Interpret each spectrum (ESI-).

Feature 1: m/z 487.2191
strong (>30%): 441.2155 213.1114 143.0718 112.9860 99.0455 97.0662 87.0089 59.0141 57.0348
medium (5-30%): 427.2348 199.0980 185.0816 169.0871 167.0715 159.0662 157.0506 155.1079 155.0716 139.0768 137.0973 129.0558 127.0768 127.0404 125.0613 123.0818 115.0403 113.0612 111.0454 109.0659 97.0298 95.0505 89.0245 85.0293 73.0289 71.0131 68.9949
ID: Ion formula probably C23H35O11-. Confidence 0.85. The spectrum may be mixed. It comes off at 1.5 min. Energy setting: 28.
Annotated peaks: 441.2155 C22H33O9- (CH2O2 lost); 199.0980 C10H15O4-; 185.0816 C9H13O4-; 169.0871 C9H13O3-; 167.0715 C9H11O3-; 159.0662 C7H11O4-; 157.0506 C7H9O4-; 155.1079 C9H15O2-; 155.0716 C8H11O3-; 143.0718 C7H11O3-; 139.0768 C8H11O2-; 137.0973 C9H13O-; 129.0558 C6H9O3-; 127.0768 C7H11O2-; 127.0404 C6H7O3-; 125.0613 C7H9O2-; 123.0818 C8H11O-; 115.0403 C5H7O3-; 113.0612 C6H9O2-; 111.0454 C6H7O2-; 109.0659 C7H9O-; 99.0455 C5H7O2-; 97.0662 C6H9O-; 97.0298 C5H5O2-; 95.0505 C6H7O-; 89.0245 C3H5O3-; 87.0089 C3H3O3-; 85.0293 C4H5O2-; 73.0289 C3H5O2-; 71.0131 C3H3O2-; 59.0141 C2H3O2-; 57.0348 C3H5O-

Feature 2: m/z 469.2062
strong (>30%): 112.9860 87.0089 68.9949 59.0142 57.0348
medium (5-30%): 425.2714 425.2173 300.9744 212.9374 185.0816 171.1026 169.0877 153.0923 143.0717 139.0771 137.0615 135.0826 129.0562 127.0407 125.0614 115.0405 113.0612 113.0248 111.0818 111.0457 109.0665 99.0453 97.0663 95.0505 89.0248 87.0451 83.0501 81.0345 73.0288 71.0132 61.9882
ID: By mass alone: 169.0877 C9H13O3-, 143.0717 C7H11O3-, 139.0771 C8H11O2-, 137.0615 C8H9O2-, 129.0562 C6H9O3-, 127.0407 C6H7O3-, 125.0614 C7H9O2-, 115.0405 C5H7O3-, 113.0612 C6H9O2-, 113.0248 C5H5O3-, 111.0818 C7H11O-, 111.0457 C6H7O2-, 109.0665 C7H9O-, 99.0453 C5H7O2-, 97.0663 C6H9O-, 95.0505 C6H7O-, 89.0248 C3H5O3-, 87.0451 C4H7O2-, 87.0089 C3H3O3-, 83.0501 C5H7O-, 81.0345 C5H5O-, 59.0142 C2H3O2-, 57.0348 C3H5O-. The spectrum may be mixed. It comes off at 1.7 min. Energy setting: 28.

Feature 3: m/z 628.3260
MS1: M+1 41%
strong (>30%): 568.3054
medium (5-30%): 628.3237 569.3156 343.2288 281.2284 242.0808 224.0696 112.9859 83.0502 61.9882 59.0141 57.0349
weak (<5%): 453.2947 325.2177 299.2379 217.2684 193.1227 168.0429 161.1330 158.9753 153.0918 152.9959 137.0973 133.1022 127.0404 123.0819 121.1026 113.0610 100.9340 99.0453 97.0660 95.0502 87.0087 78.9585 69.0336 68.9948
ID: Precursor loses C2H4O2 to 568.3054. By mass alone: 83.0502 C5H7O-, 59.0141 C2H3O2-, 57.0349 C3H5O-. It comes off at 2.0 min. Energy setting: 28.

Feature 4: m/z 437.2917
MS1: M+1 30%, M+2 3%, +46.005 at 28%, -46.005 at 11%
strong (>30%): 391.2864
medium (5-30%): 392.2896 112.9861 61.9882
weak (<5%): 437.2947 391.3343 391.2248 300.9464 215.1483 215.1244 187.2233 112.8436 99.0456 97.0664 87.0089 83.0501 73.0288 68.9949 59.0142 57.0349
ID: The ion is C25H41O6-. A better scan would help confirm this. Confidence 0.94. It comes off at 2.0 min. Energy setting: 28.
Annotated peaks: 437.2947 C25H41O6- precursor; 391.2864 C24H39O4- (CH2O2 lost)

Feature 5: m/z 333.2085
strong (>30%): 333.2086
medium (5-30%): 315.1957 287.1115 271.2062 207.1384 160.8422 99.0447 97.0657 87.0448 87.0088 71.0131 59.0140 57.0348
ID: Ion formula probably C20H29O4-. Confidence 0.85. The spectrum may be mixed. It comes off at 2.2 min. Energy setting: 28.
Annotated peaks: 333.2086 C20H29O4- precursor; 271.2062 C19H27O- (CH2O3 lost); 99.0447 C5H7O2-; 97.0657 C6H9O-; 87.0448 C4H7O2-; 87.0088 C3H3O3-; 71.0131 C3H3O2-; 59.0140 C2H3O2-; 57.0348 C3H5O-

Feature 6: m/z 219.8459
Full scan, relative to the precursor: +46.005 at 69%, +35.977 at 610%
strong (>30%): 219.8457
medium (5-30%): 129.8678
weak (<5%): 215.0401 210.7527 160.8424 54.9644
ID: Likely inorganic or metal-containing ion. Confidence 0.65. It comes off at 2.3 min. Energy setting: 28.

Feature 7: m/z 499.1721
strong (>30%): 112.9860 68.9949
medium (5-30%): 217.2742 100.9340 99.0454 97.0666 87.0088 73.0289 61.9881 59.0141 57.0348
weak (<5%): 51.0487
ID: By mass alone: 99.0454 C5H7O2-, 97.0666 C6H9O-, 87.0088 C3H3O3-, 59.0141 C2H3O2-, 57.0348 C3H5O-. The spectrum may be mixed. It comes off at 2.5 min. Energy setting: 28.

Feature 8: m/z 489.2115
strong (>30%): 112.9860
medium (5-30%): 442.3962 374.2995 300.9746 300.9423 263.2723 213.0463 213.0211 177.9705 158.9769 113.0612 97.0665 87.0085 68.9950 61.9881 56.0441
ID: By mass alone: 113.0612 C6H9O2-, 97.0665 C6H9O-, 87.0085 C3H3O3-. The spectrum may be mixed. It comes off at 2.6 min. Energy setting: 28.

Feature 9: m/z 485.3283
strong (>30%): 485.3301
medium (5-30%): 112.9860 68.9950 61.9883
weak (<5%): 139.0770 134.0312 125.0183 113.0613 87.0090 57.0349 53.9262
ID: By mass alone: 139.0770 C8H11O2-, 113.0613 C6H9O2-, 87.0090 C3H3O3-, 57.0349 C3H5O-. The spectrum may be mixed. It comes off at 2.8 min. Energy setting: 28.

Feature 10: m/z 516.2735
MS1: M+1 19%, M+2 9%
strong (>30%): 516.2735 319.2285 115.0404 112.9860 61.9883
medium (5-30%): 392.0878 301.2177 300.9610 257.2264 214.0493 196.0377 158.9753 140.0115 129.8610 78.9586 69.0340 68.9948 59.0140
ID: Ion formula probably C25H43NO8P-. Confidence 0.51. It comes off at 2.9 min. Energy setting: 28.
Annotated peaks: 516.2735 C25H43NO8P- precursor; 319.2285 C20H31O3- (C5H12NO5P lost); 301.2177 C20H29O2-; 214.0493 C5H13NO6P-; 196.0377 C5H11NO5P-; 140.0115 C2H7NO4P-; 115.0404 C5H7O3-; 78.9586 O3P-; 69.0340 C4H5O-; 59.0140 C2H3O2-

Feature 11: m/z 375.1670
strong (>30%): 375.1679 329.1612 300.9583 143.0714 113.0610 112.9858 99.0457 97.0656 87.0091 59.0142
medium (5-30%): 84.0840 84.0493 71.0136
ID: Ion formula probably C17H27O9-. The call may need more than this one scan. Confidence 0.52. The spectrum may be mixed. It comes off at 3.5 min. Energy setting: 28.
Annotated peaks: 375.1679 C17H27O9- precursor; 329.1612 C16H25O7- (CH2O2 lost); 143.0714 C7H11O3-; 113.0610 C6H9O2-; 99.0457 C5H7O2-; 97.0656 C6H9O-; 87.0091 C3H3O3-; 71.0136 C3H3O2-; 59.0142 C2H3O2-

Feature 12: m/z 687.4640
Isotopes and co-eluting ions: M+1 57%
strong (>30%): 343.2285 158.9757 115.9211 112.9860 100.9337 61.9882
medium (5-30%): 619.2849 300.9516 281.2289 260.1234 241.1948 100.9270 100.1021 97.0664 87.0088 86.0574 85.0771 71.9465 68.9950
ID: Possibly a dimer of the ion at 343.2285. By mass alone: 97.0664 C6H9O-, 87.0088 C3H3O3-, 85.0771 C4H9N2-. It comes off at 3.6 min. Energy setting: 28.

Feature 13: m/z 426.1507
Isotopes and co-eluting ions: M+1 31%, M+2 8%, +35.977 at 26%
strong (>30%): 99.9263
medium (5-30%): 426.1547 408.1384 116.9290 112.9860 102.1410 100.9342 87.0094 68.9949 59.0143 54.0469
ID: By mass alone: 87.0094 C3H3O3-, 59.0143 C2H3O2-. It comes off at 3.7 min. Energy setting: 28.

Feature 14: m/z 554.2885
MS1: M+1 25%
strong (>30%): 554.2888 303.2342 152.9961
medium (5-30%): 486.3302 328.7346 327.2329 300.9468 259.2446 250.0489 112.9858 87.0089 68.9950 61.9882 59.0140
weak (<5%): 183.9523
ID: By mass alone: 87.0089 C3H3O3-, 59.0140 C2H3O2-. It comes off at 3.8 min. Energy setting: 28.

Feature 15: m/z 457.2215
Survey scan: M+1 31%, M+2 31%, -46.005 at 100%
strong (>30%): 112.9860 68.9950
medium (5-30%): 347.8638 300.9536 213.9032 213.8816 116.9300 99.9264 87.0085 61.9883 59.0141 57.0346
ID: Ion formula probably C24H32F3O5-. Confidence 0.88. It comes off at 3.9 min. Energy setting: 28.
Annotated peaks: 112.9860 C2F3O2-; 87.0085 C3H3O3-; 68.9950 CF3-; 59.0141 C2H3O2-; 57.0346 C3H5O-

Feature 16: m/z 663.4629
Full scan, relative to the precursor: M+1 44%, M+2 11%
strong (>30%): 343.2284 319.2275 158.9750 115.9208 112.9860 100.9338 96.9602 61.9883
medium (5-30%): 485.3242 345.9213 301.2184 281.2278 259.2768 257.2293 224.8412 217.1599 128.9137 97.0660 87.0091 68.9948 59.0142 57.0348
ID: Ion formula probably C42H63O6-. This ion alone may not settle the call. Some main peaks are unassigned, so the spectrum may be mixed. It comes off at 3.9 min. Energy setting: 28.

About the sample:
Organism: Mus musculus
Instrument: Thermo Q Exactive HF hybrid Orbitrap
Sample: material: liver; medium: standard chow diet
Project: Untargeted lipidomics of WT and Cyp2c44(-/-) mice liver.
